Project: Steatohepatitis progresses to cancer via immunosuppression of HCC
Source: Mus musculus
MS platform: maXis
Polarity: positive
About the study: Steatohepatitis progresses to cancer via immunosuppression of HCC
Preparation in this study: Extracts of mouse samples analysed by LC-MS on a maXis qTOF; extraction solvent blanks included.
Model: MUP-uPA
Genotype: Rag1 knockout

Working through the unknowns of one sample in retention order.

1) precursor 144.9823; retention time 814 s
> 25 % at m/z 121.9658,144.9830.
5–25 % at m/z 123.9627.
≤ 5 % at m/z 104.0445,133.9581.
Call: Likely inorganic or metal-containing ion.

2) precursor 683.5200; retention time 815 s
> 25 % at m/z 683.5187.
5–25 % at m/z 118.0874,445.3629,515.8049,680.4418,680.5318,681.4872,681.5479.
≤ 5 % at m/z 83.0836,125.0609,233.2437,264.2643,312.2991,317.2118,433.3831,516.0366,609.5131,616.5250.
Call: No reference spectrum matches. Formula: undetermined. Fragments with one fitting formula: 118.0874 C5H12NO2+.

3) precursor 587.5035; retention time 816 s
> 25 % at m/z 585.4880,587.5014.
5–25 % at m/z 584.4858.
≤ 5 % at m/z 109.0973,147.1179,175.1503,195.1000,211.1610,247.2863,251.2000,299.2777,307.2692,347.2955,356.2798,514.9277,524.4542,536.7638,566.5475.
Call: Ion formula probably C38H67O4+. A better scan would help confirm this.

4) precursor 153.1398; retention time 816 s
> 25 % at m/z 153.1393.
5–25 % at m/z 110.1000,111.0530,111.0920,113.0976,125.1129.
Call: Ion formula probably C9H17N2+.

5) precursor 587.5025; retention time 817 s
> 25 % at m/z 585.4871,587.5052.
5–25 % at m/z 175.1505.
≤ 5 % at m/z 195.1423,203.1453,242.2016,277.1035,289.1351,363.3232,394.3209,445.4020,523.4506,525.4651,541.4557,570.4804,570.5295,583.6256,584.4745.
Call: Ion formula probably C38H67O4+. A better scan would help confirm this.

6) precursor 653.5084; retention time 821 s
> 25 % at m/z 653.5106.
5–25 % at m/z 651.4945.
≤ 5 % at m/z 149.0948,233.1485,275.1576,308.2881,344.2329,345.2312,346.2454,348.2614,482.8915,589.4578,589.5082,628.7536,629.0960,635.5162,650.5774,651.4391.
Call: Ion formula probably C40H70NaO5+. This ion alone may not settle the call.

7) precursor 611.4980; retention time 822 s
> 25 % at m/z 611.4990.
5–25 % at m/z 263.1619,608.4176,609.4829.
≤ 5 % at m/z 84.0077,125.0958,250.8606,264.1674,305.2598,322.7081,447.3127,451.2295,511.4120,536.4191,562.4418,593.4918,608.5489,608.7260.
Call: Ion formula probably C40H65O4+. The selected precursor is its M+2 isotope peak.

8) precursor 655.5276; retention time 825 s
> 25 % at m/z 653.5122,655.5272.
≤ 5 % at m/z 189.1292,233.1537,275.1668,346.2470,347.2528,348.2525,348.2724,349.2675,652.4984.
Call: Ion formula probably C42H71O5+. A better scan would help confirm this.

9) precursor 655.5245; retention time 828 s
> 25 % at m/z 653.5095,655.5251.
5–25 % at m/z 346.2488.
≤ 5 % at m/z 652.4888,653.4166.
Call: Ion formula probably C42H71O5+. A better scan would help confirm this.

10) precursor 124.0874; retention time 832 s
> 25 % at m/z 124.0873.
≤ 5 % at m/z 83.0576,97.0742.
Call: The ion is C6H10N3+. A better scan would help confirm this.

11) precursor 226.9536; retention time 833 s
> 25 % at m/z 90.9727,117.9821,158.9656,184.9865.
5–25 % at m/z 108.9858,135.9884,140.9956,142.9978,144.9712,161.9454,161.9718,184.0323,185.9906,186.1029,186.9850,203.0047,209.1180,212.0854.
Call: Likely inorganic or metal-containing ion. A better scan would help confirm this.

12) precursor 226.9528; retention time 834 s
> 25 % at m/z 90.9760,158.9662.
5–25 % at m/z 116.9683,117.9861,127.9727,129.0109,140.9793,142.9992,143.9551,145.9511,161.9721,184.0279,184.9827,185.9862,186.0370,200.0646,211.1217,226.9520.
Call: Likely inorganic or metal-containing ion.

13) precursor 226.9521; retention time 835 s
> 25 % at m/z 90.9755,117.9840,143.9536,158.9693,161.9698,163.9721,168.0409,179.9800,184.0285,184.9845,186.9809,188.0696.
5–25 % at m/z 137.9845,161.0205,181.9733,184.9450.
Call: Likely inorganic or metal-containing ion.

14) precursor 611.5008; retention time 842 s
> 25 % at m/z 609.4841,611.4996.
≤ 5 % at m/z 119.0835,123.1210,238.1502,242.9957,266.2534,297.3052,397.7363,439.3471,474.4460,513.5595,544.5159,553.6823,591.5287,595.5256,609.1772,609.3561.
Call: Ion formula probably C38H68NaO4+. This ion alone may not settle the call.

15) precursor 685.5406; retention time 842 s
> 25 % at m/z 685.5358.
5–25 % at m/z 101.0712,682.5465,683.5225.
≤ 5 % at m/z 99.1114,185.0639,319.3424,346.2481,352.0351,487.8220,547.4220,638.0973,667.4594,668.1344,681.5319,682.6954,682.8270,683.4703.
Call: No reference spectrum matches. Formula: undetermined. Fragments with one fitting formula: 101.0712 C4H9N2O+.
